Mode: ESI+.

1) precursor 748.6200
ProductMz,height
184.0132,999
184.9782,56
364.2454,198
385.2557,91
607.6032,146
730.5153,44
Losses from the precursor: C2H8NO4P to 607.6032. Tentative composition C42H87NO7P+. Class: Glycerophospholipids. This scan alone may not settle the call. Estimated probability 0.81. tR 56.7 min.

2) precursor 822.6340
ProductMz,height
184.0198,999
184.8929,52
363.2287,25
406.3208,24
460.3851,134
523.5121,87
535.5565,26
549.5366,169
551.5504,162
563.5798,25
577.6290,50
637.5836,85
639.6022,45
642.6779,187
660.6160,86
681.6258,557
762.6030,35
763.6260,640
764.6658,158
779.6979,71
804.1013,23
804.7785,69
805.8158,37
Tentative composition C48H89NO7P+. tR 56.1 min.

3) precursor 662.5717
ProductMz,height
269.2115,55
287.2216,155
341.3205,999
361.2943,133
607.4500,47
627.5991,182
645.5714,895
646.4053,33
Tentative composition C41H76NO5+. tR 53.9 min.

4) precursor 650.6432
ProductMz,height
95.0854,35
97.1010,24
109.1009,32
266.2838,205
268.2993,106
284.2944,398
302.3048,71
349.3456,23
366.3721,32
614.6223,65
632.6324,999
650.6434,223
Losses from the precursor: H2O to 632.6324. A weak lead: Cer 42:1;O2, C42H83NO3, [M+H]+. Estimated probability 0.51. tR 58.5 min.

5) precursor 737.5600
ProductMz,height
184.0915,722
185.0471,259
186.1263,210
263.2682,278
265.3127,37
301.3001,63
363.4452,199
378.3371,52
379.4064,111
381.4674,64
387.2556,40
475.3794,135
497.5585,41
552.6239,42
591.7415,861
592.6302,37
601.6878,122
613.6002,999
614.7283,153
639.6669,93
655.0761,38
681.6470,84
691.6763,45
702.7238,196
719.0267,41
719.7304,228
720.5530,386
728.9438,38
Tentative composition C42H78N2O6P+. This scan alone may not settle the call. Much of the strong signal is not assigned to this ion. tR 55.0 min.

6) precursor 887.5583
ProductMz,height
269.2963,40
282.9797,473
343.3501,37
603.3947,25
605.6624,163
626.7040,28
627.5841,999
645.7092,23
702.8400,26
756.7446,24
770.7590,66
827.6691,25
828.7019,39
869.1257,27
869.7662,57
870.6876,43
A weak lead: PI 38:4, C47H83O13P, [M+H]+. This scan alone may not settle the call. Estimated probability 0.53. tR 54.5 min.

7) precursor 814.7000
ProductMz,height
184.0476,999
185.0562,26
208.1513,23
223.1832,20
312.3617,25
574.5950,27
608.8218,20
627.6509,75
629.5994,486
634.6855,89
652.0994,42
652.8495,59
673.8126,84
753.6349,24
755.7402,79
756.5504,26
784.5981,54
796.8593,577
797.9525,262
Tentative composition C48H94NO8+. The selected precursor is its M+2 isotope peak. tR 58.1 min.

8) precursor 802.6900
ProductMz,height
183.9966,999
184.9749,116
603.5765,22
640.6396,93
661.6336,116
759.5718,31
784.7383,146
Tentative composition C50H92NO6+. This scan alone may not settle the call. Much of the strong signal is not assigned to this ion. tR 56.2 min.

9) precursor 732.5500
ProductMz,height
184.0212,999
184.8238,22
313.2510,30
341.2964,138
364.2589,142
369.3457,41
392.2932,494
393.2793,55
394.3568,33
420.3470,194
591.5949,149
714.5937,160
Formula candidates: C40H79NO8P+ 0.40. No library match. tR 57.6 min.

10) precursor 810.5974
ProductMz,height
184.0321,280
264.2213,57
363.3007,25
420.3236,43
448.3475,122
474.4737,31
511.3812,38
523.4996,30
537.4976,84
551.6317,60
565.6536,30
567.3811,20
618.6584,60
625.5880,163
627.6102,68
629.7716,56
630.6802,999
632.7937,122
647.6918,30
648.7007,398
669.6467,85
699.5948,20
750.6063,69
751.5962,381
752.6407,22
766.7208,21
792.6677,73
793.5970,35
Tentative composition C46H85NO8P+. Much of the strong signal is not assigned to this ion. tR 59.1 min.

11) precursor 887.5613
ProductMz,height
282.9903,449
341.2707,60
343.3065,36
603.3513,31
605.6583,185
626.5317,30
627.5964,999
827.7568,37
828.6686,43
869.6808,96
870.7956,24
C45H85NaO13P+; most likely C45H85O13P as [M+Na]+. No structure assigned. Class: Glycerophospholipids. This scan alone may not settle the call. Estimated probability 0.93. tR 56.0 min.

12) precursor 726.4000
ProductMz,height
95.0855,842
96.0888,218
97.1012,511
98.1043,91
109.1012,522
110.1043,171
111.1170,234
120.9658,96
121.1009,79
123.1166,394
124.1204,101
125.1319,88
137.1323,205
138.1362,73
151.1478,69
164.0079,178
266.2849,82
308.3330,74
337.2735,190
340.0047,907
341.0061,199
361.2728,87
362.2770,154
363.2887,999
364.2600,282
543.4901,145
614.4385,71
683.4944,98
Low-mass fragments fit 137.1323 C10H17+, 125.1319 C9H17+, 123.1166 C9H15+, 121.1009 C9H13+, 111.1170 C8H15+, 109.1012 C8H13+, 97.1012 C7H13+, 95.0855 C7H11+. Formula candidates: C35H61NNaO13+ 0.11. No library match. tR 54.1 min.

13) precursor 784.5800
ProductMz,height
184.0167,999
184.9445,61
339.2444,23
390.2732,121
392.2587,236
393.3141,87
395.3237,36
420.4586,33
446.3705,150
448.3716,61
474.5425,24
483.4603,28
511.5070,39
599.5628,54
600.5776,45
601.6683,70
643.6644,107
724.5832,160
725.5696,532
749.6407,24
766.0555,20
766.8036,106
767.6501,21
Tentative composition C42H84NNaO8P+. tR 59.1 min.

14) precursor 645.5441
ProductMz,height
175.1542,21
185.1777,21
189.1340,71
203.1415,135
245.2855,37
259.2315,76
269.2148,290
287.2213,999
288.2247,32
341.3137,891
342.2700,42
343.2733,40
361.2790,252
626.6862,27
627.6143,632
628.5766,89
The ion is C41H73O5+. This scan alone may not settle the call. Much of the strong signal is not assigned to this ion. tR 54.0 min.

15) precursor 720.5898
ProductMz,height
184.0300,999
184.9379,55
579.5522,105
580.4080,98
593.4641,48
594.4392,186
Formula candidates: C40H83NO7P+ 0.37. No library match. tR 57.7 min.

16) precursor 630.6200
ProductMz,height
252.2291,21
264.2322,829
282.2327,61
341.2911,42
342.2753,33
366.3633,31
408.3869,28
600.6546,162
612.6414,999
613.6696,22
The ion is C42H80NO2+. This scan alone may not settle the call. Much of the strong signal is not assigned to this ion. tR 57.8 min.

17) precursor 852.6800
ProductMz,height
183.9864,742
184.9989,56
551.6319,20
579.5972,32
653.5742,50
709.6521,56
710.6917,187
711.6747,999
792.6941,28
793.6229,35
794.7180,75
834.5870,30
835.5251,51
Tentative composition C50H95NO7P+. This scan alone may not settle the call. Estimated probability 0.75. tR 54.9 min.

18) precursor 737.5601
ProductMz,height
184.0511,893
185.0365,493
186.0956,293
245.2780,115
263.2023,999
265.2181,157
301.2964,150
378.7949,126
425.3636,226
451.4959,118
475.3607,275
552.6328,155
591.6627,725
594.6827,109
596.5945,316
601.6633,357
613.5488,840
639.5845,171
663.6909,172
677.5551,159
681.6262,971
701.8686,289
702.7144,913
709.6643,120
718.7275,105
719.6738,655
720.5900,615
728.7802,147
Losses from the precursor: H3PO4 to 639.5845. Tentative composition C42H78N2O6P+. This scan alone may not settle the call. tR 58.5 min.

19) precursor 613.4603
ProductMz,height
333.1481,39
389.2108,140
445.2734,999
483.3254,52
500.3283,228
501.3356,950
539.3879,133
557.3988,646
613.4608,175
Losses from the precursor: C4H8 to 557.3988. Formula candidates: C42H61O3+ 0.76. Top candidate: [M+H]+ of C42H60O3. Assuming C42H61O3+: fragment formulas: 557.3988 C38H53O3+, 501.3356 C34H45O3+, 445.2734 C30H37O3+, 389.2108 C26H29O3+. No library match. tR 55.9 min.

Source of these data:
Organism or sample type: Homo sapiens
Acquired on: LTQ Orbitrap Velos
Preparation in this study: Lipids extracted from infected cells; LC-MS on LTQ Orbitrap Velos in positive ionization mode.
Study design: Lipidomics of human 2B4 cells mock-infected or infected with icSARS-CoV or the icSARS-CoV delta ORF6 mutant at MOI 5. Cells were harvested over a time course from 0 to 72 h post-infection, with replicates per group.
Treatment: icSARS-CoV infection
Time: 48 h post-infection
Dose: MOI 5
Method: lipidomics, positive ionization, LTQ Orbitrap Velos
Strain: 2B4
Material: cells
Study: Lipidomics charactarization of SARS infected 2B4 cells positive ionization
Tags: proteomics
Repository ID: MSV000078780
